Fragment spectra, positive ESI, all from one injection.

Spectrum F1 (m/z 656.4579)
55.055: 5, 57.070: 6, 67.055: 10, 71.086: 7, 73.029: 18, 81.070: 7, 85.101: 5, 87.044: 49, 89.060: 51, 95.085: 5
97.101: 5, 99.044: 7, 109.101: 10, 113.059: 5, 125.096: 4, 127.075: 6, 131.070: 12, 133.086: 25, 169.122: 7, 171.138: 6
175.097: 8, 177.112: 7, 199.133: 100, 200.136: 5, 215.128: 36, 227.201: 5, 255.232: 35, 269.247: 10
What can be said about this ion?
C32H66NO12+; most likely C32H62O12 as [M+NH4]+. No structure assigned. Estimated probability 0.72. tR 7.5 min.
Peak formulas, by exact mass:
- 269.247 C17H33O2+
- 255.232 C16H31O2+
- 227.201 C14H27O2+
- 215.128 C11H19O4+
- 199.133 C11H19O3+
- 177.112 C8H17O4+
- 175.097 C8H15O4+
- 171.138 C10H19O2+
- 169.122 C10H17O2+
- 131.070 C6H11O3+
- 127.075 C7H11O2+
- 125.096 C8H13O+
- 113.059 C6H9O2+
- 109.101 C8H13+
- 99.044 C5H7O2+
- 97.101 C7H13+
- 95.085 C7H11+
- 89.060 C4H9O2+
- 87.044 C4H7O2+
- 85.101 C6H13+
- 81.070 C6H9+
- 73.029 C3H5O2+
- 71.086 C5H11+
- 67.055 C5H7+
- 57.070 C4H9+
- 55.055 C4H7+

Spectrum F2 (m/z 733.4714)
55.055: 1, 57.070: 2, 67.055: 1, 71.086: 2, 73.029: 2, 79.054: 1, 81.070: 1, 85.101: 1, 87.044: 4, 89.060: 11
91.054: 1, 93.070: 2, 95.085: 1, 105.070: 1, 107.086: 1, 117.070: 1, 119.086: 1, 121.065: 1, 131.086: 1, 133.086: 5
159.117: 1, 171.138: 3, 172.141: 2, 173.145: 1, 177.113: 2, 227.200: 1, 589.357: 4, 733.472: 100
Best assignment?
[M+Na]+ of C36H70O13; a weak lead is CCCCCCCC(=O)OCCOCCOCCOCCOCCOCCOCCOCCOCCOCCOC(=O)C(CC)CCCC or something close to it. This ion alone may not settle the call. Estimated probability 0.51. tR 7.5 min.
Peak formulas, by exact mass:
- 733.472 C36H70NaO13+ (precursor)
- 589.357 C28H54NaO11+
- 227.200 C14H27O2+
- 177.113 C8H17O4+
- 171.138 C10H19O2+
- 159.117 C12H15+
- 131.086 C10H11+
- 121.065 C8H9O+
- 119.086 C9H11+
- 117.070 C9H9+
- 107.086 C8H11+
- 105.070 C8H9+
- 95.085 C7H11+
- 93.070 C7H9+
- 91.054 C7H7+
- 89.060 C4H9O2+
- 87.044 C4H7O2+
- 85.101 C6H13+
- 81.070 C6H9+
- 79.054 C6H7+
- 73.029 C3H5O2+
- 71.086 C5H11+
- 67.055 C5H7+
- 57.070 C4H9+
- 55.055 C4H7+

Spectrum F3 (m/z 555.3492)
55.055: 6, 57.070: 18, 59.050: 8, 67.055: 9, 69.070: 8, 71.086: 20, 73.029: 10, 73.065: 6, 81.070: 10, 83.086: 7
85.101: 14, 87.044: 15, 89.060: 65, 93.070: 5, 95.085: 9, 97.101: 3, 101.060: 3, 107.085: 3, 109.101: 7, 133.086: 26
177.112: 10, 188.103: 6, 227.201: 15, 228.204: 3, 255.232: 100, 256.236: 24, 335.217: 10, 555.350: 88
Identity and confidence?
Ion formula probably C28H52NaO9+. This ion alone may not settle the call. Estimated probability 0.50. tR 7.5 min.
Peak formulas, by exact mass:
- 555.350 C28H52NaO9+ (precursor)
- 255.232 C16H31O2+
- 227.201 C14H27O2+
- 177.112 C8H17O4+
- 109.101 C8H13+
- 95.085 C7H11+
- 93.070 C7H9+
- 89.060 C4H9O2+
- 87.044 C4H7O2+
- 85.101 C6H13+
- 83.086 C6H11+
- 81.070 C6H9+
- 73.065 C4H9O+
- 73.029 C3H5O2+
- 71.086 C5H11+
- 69.070 C5H9+
- 67.055 C5H7+
- 59.050 C3H7O+
- 57.070 C4H9+
- 55.055 C4H7+

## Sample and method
Species: Homo sapiens
Acquired on: Q Exactive
Study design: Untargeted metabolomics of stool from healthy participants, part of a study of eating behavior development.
Extract: ethanol-water (9:1)
Clinical group: healthy
Material: stool
Method: C18 RP-UHPLC, Q Exactive, positive mode
Project: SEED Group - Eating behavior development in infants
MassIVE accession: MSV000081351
